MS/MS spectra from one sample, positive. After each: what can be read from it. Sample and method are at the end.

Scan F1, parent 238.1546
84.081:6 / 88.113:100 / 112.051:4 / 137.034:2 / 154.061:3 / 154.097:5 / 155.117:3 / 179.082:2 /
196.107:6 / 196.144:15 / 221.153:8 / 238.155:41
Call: Formula candidates: C12H20N3O2+ 0.70. Under C12H20N3O2+: fragment formulas: 196.144 C10H18N3O+, 154.097 C7H12N3O+, 112.051 C4H6N3O+, 88.113 C5H14N+, 84.081 C5H10N+. Neutral losses: C2H2O to 196.144. It comes off at 15.8 min.

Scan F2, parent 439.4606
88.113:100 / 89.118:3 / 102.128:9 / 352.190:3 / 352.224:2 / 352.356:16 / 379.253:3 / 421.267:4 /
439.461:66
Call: Tentative composition C28H59N2O+. A better scan would help confirm this. It comes off at 16.0 min.
Assigned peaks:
  m/z 88.113 C5H14N+
  m/z 102.128 C6H16N+
  m/z 352.356 C23H46NO+ (C5H13N lost)
  m/z 439.461 precursor

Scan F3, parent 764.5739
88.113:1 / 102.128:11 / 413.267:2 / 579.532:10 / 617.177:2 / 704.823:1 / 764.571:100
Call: Small ions: 102.128 C6H16N+, 88.113 C5H14N+. It comes off at 16.1 min.

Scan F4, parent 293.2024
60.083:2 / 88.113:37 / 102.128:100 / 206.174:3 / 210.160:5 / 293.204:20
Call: Formula candidates: C20H25N2+ 0.63. Under C20H25N2+: fragment formulas: 102.128 C6H16N+, 88.113 C5H14N+. It comes off at 17.9 min.

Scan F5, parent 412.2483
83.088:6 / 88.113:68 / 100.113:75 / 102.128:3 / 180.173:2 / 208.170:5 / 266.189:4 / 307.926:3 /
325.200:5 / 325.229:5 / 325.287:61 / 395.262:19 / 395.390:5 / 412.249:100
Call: Small ions: 100.113 C6H14N+, 88.113 C5H14N+. It comes off at 19.4 min.

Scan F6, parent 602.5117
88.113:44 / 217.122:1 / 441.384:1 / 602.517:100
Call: Formula candidates: C38H68NO4+ 0.40. Small ions: 88.113 C5H14N+. It comes off at 17.0 min.

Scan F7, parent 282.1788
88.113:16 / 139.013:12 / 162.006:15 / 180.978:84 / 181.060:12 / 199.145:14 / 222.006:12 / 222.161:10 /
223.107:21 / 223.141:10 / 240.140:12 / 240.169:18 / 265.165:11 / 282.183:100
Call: Neutral losses: C2H2O to 240.169. Small ions: 88.113 C5H14N+. It comes off at 20.0 min.

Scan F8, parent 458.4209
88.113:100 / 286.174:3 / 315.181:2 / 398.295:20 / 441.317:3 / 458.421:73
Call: Formula candidates: C27H56NO4+ 0.74. Small ions: 88.113 C5H14N+. It comes off at 15.3 min.

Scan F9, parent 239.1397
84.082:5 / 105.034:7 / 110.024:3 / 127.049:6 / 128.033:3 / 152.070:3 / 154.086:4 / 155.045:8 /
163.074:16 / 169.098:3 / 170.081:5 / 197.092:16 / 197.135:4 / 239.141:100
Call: Neutral losses: C3H6 to 197.092. Small ions: 155.045 C6H7N2O3+, 127.049 C5H7N2O2+, 110.024 C5H4NO2+. It comes off at 18.4 min.

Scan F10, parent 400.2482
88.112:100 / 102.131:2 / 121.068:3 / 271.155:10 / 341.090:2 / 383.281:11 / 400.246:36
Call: Formula candidates: C24H34NO4+ 0.76. The first would be C24H33NO4 as [M+H]+. Small ions: 88.112 C5H14N+. It comes off at 18.0 min.

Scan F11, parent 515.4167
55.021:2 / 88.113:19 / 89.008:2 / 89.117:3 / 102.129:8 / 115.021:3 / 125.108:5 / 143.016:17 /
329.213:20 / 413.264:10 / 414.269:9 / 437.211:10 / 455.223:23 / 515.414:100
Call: Small ions: 125.108 C7H13N2+, 102.129 C6H16N+. It comes off at 16.9 min.

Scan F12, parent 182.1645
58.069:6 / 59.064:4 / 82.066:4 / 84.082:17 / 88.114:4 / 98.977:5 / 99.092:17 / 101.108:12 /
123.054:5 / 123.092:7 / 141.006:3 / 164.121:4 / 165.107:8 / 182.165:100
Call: Ion C10H20N3+, likely [M+H]+ of C10H19N3; structure open. It comes off at 18.1 min.

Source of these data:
Sample origin: Homo sapiens
Treatment: rest
Method: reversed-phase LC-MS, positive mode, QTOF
Clinical group: scleroderma, low risk of PAH
Material: plasma
Dataset: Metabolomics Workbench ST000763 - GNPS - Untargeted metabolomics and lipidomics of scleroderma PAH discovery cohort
